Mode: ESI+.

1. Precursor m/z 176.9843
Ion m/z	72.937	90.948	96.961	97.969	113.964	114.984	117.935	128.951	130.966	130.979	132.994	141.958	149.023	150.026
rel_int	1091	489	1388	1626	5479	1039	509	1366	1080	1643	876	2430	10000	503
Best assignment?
Likely inorganic or metal-containing ion. (p = 0.80). Eluted at 0.5 min.

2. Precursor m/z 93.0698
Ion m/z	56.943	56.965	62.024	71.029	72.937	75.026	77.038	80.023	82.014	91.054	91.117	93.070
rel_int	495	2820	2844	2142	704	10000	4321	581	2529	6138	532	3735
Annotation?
The ion is C7H9+. Some main peaks are unassigned, so the spectrum may be mixed. Eluted at 0.5 min.

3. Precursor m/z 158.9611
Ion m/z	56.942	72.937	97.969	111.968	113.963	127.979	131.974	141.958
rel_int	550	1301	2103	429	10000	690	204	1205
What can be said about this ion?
Likely inorganic or metal-containing ion. (p = 0.80). Eluted at 0.5 min.

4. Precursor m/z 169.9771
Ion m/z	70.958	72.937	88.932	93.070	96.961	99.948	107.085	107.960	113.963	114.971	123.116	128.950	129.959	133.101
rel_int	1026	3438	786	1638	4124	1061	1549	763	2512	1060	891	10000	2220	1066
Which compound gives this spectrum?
Probably not a sample metabolite as such: iron adduct ion, FeC4H6N2O2+. (p = 0.97). Eluted at 0.5 min.

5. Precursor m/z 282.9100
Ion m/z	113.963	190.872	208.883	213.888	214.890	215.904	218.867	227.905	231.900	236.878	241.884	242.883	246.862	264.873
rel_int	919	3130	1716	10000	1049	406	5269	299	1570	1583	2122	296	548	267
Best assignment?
Likely inorganic or metal-containing ion. (p = 0.80). Eluted at 0.5 min.

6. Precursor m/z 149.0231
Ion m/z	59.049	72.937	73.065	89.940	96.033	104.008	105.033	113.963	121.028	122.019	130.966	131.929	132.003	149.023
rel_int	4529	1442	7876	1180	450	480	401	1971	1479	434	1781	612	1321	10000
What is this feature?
Best ion formula, uncertain: C8H5O3+. May be an in-source fragment. Some main peaks are unassigned, so the spectrum may be mixed. Eluted at 0.6 min.

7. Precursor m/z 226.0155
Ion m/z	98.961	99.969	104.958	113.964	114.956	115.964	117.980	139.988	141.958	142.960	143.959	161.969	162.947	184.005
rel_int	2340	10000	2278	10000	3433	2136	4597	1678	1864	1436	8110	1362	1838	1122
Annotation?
Likely inorganic or metal-containing ion. (p = 0.80). Eluted at 0.6 min.

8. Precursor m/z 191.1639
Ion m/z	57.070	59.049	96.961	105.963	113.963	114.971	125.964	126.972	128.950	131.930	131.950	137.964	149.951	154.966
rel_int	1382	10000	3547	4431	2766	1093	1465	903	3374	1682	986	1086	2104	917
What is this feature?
Likely formula C10H22O3 ([M+H]+, ion C10H23O3+). Some main peaks are unassigned, so the spectrum may be mixed. Eluted at 0.6 min.

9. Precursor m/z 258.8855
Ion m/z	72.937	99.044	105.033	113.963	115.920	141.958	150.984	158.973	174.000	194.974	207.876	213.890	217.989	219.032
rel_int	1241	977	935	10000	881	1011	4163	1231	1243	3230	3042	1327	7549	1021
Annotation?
Likely inorganic or metal-containing ion. (p = 0.80). Eluted at 0.6 min.

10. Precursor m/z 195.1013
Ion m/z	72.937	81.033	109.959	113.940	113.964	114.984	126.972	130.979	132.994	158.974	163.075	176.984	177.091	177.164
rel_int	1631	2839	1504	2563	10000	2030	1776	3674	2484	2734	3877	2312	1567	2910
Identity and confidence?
Likely formula C11H14O3 ([M+H]+, ion C11H15O3+). Some main peaks are unassigned, so the spectrum may be mixed. Eluted at 0.6 min.

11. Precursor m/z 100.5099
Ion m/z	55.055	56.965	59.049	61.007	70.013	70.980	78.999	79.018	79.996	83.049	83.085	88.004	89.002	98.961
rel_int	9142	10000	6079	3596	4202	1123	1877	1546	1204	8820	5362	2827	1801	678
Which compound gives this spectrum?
Unassigned. Eluted at 0.6 min.

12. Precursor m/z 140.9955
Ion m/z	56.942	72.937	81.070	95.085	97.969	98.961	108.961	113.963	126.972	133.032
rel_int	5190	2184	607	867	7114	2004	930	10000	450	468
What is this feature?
Likely inorganic or metal-containing ion. (p = 0.80). Eluted at 0.7 min.

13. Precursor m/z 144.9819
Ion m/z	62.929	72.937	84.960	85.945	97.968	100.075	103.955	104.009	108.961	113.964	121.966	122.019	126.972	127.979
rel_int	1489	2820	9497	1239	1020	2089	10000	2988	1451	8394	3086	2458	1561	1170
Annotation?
Likely inorganic or metal-containing ion. (p = 0.65). Eluted at 0.7 min.

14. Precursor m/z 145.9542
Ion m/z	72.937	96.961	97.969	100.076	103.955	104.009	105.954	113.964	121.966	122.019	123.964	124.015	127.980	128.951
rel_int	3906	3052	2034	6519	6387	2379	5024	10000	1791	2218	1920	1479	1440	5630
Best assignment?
Likely inorganic or metal-containing ion. (p = 0.80). Eluted at 0.7 min.

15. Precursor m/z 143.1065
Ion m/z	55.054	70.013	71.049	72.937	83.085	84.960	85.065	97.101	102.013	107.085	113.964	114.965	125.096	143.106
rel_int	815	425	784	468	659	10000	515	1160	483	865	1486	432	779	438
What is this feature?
Likely formula C8H14O2 ([M+H]+, ion C8H15O2+). Some main peaks are unassigned, so the spectrum may be mixed. Eluted at 0.7 min.

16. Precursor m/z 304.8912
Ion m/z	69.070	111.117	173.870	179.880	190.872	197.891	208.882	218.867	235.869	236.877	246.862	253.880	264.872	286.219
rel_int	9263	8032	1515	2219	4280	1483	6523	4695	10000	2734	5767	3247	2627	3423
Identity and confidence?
Likely inorganic or metal-containing ion. (p = 0.80). Eluted at 0.7 min.

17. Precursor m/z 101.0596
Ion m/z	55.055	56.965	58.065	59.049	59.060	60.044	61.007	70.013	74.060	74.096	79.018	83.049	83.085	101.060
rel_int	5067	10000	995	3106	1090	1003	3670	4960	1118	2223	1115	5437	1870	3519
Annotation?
Likely formula C5H8O2 ([M+H]+, ion C5H9O2+). Eluted at 0.8 min.

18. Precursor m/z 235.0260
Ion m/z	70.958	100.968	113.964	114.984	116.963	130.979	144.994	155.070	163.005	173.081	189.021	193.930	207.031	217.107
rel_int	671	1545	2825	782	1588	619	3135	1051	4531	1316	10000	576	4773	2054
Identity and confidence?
Probably not a sample metabolite as such: iron adduct ion, FeC7H15O5+. (p = 0.90). Eluted at 0.8 min.

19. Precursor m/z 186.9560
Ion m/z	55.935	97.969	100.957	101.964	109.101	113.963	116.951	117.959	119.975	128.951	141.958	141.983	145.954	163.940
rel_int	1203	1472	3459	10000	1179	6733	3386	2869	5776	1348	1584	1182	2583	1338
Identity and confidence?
Likely inorganic or metal-containing ion. (p = 0.80). Eluted at 0.8 min.

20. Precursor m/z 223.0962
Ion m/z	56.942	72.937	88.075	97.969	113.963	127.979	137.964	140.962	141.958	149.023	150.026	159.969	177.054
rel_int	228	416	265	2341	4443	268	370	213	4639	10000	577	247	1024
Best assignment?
Likely Diethyl phthalate, CCOC(=O)c1ccccc1C(=O)OCC or a close isomer (C12H14O4, [M+H]+). Some main peaks are unassigned, so the spectrum may be mixed. Eluted at 0.8 min.

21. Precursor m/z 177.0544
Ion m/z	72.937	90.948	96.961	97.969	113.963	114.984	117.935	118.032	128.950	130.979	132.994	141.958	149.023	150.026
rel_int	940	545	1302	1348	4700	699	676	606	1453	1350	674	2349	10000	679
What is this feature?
Likely Monoethyl phthalate, CCOC(=O)c1ccccc1C(=O)O or a close isomer (C10H10O4, [M+H-H2O]+). Some main peaks are unassigned, so the spectrum may be mixed. Eluted at 0.8 min.

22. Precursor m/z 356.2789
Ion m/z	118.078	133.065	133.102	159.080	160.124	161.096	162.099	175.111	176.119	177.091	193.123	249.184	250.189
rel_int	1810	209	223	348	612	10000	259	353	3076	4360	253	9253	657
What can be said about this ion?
Tentatively 1,4-bis(2-tert-butylperoxypropan-2-yl)benzene, CC(C)(C)OOC(C)(C)c1ccc(C(C)(C)OOC(C)(C)C)cc1 (C20H34O4, [M+NH4]+). (p = 0.57). Eluted at 0.8 min.
Assigned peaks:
  118.078: C9H10+•
  161.096: C11H13O+
  176.119: C12H16O+•
  177.091: C11H13O2+
Candidates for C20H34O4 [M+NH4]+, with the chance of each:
  1,4-bis(2-tert-butylperoxypropan-2-yl)benzene, CC(C)(C)OOC(C)(C)c1ccc(C(C)(C)OOC(C)(C)C)cc1 0.57
  something else 0.43

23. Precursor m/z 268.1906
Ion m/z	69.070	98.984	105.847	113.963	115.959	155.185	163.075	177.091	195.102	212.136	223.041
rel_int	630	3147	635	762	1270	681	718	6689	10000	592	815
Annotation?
The ion is C15H26NO3+. Some main peaks are unassigned, so the spectrum may be mixed. Eluted at 0.8 min.

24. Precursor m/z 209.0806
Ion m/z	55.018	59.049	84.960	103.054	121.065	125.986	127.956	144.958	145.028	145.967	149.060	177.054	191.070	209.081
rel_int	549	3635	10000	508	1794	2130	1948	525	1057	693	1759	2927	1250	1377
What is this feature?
The ion is C11H13O4+. Some main peaks are unassigned, so the spectrum may be mixed. Eluted at 0.8 min.

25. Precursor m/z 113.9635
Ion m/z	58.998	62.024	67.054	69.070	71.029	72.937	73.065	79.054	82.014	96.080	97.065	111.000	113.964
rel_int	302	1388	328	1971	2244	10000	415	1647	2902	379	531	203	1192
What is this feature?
Unassigned. Eluted at 0.8 min.

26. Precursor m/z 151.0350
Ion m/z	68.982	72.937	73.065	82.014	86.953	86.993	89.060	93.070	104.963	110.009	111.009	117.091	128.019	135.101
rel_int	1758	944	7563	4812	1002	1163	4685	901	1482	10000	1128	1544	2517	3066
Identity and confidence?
Unassigned. Eluted at 0.8 min.

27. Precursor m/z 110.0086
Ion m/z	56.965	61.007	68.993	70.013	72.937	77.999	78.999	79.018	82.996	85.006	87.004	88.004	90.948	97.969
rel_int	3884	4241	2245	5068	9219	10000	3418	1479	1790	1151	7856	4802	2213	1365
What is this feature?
No confident match or formula. Eluted at 0.8 min.

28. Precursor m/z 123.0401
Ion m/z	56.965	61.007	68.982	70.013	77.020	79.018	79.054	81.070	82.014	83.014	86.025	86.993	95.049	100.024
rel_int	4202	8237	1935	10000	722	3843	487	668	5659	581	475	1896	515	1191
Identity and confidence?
No confident match or formula. Eluted at 0.8 min.

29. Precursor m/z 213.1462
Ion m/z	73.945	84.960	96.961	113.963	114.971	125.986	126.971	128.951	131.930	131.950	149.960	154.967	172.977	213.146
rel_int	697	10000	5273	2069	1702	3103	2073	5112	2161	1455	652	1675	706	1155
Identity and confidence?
Likely inorganic or metal-containing ion. (p = 0.80). Eluted at 0.8 min.

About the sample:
Listed for the study as a whole: Aspergillaceae sp., Meruliaceae sp.
Instrument: Q Exactive Plus
Sample: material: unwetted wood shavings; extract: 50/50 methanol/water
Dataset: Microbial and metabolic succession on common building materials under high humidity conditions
Tags: metabolomics, built environment, wood
